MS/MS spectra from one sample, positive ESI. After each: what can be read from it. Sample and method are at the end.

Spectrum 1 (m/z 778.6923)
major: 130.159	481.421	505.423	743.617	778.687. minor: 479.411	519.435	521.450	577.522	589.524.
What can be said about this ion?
Tentative composition C48H92NO6+. Class: Glycerolipids. Estimated probability 0.83. Elutes at 586 s.
Annotated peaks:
479.411: C30H55O4+
505.423: C32H57O4+
577.522: C37H69O4+
778.687: C48H92NO6+ (precursor)

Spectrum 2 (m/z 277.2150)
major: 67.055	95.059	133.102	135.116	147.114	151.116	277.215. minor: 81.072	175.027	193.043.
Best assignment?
Composition C18H29O2+; not identified further. Elutes at 571 s.

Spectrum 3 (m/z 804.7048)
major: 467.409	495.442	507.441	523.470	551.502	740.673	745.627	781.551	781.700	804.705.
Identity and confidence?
Tentative composition C50H94NO6+. Estimated probability 0.84. Elutes at 590 s.
Annotated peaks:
467.409: C29H55O4+
495.442: C31H59O4+
507.441: C32H59O4+
523.470: C33H63O4+
551.502: C35H67O4+
740.673: C45H90NO6+ (C5H4 lost)
804.705: C50H94NO6+ (precursor)

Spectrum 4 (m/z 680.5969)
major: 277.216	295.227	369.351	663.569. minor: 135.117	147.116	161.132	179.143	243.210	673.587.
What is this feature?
[M+NH4]+ of C45H74O3; a weak lead is CCCc1oc(CCCCCCCCC(=O)OC2CCC3(C)C(=CCC4C3CCC3(C)C(C(C)CCCC(C)C)CCC43)C2)c(C)c1C or something close to it. Class: Steroids and steroid derivatives. Estimated probability 0.53. Elutes at 568 s.
Annotated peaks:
277.216: C18H29O2+
295.227: C18H31O3+
369.351: C27H45+
663.569: C45H75O3+ (NH3 lost)
Candidates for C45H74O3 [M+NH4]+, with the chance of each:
CCCCCc1oc(CCCCCCC(=O)OC2CCC3(C)C(=CCC4C3CCC3(C)C(C(C)CCCC(C)C)CCC43)C2)c(C)c1C (0.14)
CCCc1oc(CCCCCCCCC(=O)OC2CCC3(C)C(=CCC4C3CCC3(C)C(C(C)CCCC(C)C)CCC43)C2)c(C)c1C (0.10)
not listed (0.76)

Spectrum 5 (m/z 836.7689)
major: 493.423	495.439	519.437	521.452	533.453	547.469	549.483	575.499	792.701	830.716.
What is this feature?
Tentative composition C52H102NO6+. Much of the strong signal is not assigned to this ion. Elutes at 592 s.

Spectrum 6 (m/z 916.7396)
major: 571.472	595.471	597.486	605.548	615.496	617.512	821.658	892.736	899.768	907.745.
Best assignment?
Tentative composition C59H98NO6+. Elutes at 585 s.

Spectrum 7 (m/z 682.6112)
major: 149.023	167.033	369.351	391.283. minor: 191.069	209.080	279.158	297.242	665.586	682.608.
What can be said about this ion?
Probably CE 18:2;O, C45H76O3, as [M+NH4]+. Estimated probability 0.88. Elutes at 581 s.
Annotated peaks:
149.023: C8H5O3+
297.242: C18H33O3+
369.351: C27H45+
665.586: C45H77O3+ (NH3 lost)
682.608: C45H80NO3+ (precursor)

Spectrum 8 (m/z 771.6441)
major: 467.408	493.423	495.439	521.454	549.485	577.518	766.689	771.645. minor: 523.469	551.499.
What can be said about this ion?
Tentative composition C47H88NaO6+. Class: Glycerolipids. Another ion of the same compound would help confirm this. Estimated probability 0.86. Elutes at 592 s.

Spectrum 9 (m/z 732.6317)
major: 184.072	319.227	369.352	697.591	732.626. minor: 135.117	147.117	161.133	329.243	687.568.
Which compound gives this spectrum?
Tentatively the lipid CE 22:5;O (C49H78O3, [M+NH4]+). Estimated probability 0.58. Elutes at 566 s.
Annotated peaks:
135.117: C10H15+
161.133: C12H17+
319.227: C20H31O3+
369.352: C27H45+
687.568: C47H75O3+ (C2H7N lost)
697.591: C49H77O2+ (H2O + NH3 lost)
732.626: C49H82NO3+ (precursor)

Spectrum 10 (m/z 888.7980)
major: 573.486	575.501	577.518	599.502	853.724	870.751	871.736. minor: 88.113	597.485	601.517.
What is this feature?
C56H106NO6+; most likely C56H102O6 as [M+NH4]+. No structure assigned. Estimated probability 0.86. Elutes at 600 s.
Annotated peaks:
573.486: C37H65O4+
575.501: C37H67O4+
577.518: C37H69O4+
601.517: C39H69O4+

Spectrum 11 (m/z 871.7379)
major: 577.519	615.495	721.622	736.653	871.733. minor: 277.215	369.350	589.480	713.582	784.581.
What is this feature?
Composition C55H99O7+; not identified further. Another ion of the same compound would help confirm this. Elutes at 570 s.

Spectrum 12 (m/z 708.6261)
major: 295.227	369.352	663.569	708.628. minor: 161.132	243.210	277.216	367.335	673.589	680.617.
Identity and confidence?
[M+NH4]+ of C47H78O3; a weak lead is CCCCCc1oc(CCCCCCCCC(=O)OC2CCC3(C)C(=CCC4C3CCC3(C)C(C(C)CCCC(C)C)CCC43)C2)c(C)c1C or something close to it. Class: Steroids and steroid derivatives. Estimated probability 0.52. Elutes at 569 s.
Annotated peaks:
277.216: C18H29O2+
295.227: C18H31O3+
369.352: C27H45+
663.569: C45H75O3+ (C2H7N lost)
673.589: C47H77O2+ (H2O + NH3 lost)
708.628: C47H82NO3+ (precursor)
Candidates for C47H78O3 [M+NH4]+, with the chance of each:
CCCCCc1oc(CCCCCCCCC(=O)OC2CCC3(C)C(=CCC4C3CCC3(C)C(C(C)CCCC(C)C)CCC43)C2)c(C)c1C (0.07)
CCCCCCc1cc(C)c(CCCCCCCCC(=O)OC2CCC3(C)C(=CCC4C3CCC3(C)C(C(C)CCCC(C)C)CCC43)C2)o1 (0.06)
CCCc1oc(CCCCCCCCCCC(=O)OC2CCC3(C)C(=CCC4C3CCC3(C)C(C(C)CCCC(C)C)CCC43)C2)c(C)c1C (0.04)
not listed (0.83)

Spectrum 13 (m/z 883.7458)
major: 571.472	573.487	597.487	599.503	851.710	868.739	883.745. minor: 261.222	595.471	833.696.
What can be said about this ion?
Tentative composition C55H99N2O6+. Another ion of the same compound would help confirm this. Estimated probability 0.81. Elutes at 590 s.
Annotated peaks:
571.472: C37H63O4+
597.487: C39H65O4+
599.503: C39H67O4+
883.745: C55H99N2O6+ (precursor)

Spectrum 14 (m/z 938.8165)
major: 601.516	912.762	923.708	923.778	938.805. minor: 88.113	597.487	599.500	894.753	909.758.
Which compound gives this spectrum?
Tentative composition C60H108NO6+. Much of the strong signal is not assigned to this ion. Elutes at 593 s.

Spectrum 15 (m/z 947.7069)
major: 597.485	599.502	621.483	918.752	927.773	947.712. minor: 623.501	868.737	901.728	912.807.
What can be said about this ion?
Tentative composition C61H96NaO6+. Another ion of the same compound would help confirm this. Elutes at 591 s.

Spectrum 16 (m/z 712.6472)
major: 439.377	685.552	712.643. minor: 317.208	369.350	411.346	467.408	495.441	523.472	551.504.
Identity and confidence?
Tentative composition C43H86NO6+. This scan alone may not settle the call. Much of the strong signal is not assigned to this ion. Elutes at 574 s.

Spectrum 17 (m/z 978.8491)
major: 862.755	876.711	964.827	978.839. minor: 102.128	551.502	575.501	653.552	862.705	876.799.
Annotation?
Tentative composition C63H112NO6+. Elutes at 598 s.

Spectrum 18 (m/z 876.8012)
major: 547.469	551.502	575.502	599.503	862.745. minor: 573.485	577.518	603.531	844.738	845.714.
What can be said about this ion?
Tentative composition C55H106NO6+. Elutes at 598 s.

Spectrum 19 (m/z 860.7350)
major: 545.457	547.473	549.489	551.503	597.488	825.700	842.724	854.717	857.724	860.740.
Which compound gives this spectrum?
Precursor loses H2O to 842.724, H2O + NH3 to 825.700. Elutes at 587 s.

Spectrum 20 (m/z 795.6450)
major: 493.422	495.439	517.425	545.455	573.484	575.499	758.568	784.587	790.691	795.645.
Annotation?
Tentative composition C49H88NaO6+. Elutes at 582 s.

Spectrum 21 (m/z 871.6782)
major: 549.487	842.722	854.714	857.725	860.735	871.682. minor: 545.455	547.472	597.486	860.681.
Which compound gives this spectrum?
Composition C55H92NaO6+; not identified further. Another ion of the same compound would help confirm this. Elutes at 587 s.

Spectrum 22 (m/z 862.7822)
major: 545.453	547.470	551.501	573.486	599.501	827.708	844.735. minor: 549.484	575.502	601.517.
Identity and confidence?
Tentative composition C54H104NO6+. This scan alone may not settle the call. Elutes at 597 s.

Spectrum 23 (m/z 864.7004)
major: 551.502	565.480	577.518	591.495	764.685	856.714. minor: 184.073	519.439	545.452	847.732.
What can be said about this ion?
Tentative composition C55H94NO6+. This scan alone may not settle the call. Estimated probability 0.67. Elutes at 572 s.
Annotated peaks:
519.439: C33H59O4+
551.502: C35H67O4+
565.480: C35H65O5+
577.518: C37H69O4+
591.495: C37H67O5+
764.685: C51H90NO3+

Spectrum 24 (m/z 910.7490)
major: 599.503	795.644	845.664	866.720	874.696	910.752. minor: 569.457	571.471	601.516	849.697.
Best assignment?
Tentative composition C57H100NO7+. Another ion of the same compound would help confirm this. Estimated probability 0.67. Elutes at 583 s.
Annotated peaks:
569.457: C37H61O4+
571.471: C37H63O4+
599.503: C39H67O4+
601.516: C39H69O4+
795.644: C51H87O6+
849.697: C55H93O6+ (C2H7NO lost)
866.720: C55H96NO6+ (C2H4O lost)
910.752: C57H100NO7+ (precursor)

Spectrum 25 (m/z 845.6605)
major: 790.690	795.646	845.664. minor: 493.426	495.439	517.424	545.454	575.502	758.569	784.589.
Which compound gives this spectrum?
Tentative composition C53H90NaO6+. Elutes at 582 s.

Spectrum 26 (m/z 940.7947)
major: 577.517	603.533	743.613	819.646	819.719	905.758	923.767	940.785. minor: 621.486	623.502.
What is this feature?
Precursor loses NH3 to 923.767, H2O + NH3 to 905.758. Elutes at 578 s.

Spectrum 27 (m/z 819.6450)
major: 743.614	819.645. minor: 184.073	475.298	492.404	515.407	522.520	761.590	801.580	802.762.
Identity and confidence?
Tentative composition C51H88NaO6+. Elutes at 577 s.

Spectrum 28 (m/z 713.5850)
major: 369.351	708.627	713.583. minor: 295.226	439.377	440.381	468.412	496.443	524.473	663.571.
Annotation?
Composition C47H78NaO3+; not identified further. Another ion of the same compound would help confirm this. Elutes at 569 s.

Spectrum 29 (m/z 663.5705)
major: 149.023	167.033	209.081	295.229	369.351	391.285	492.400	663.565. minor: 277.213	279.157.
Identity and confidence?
Tentative composition C45H75O3+. This spectrum alone may not be enough to confirm it. Estimated probability 0.65. Elutes at 592 s.
Annotated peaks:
149.023: C8H5O3+
369.351: C27H45+
663.565: C45H75O3+ (precursor)

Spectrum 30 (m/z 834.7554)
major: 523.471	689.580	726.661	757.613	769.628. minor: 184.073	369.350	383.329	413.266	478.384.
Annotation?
Tentative composition C52H100NO6+. Much of the strong signal is not assigned to this ion. Elutes at 580 s.

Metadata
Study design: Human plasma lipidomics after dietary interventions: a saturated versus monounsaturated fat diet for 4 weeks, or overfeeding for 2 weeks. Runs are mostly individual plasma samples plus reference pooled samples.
Run details: run type: pooled QC
Data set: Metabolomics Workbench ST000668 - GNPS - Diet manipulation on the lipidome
Keywords: Metabolomics Workbench, ST000668, MS analysis
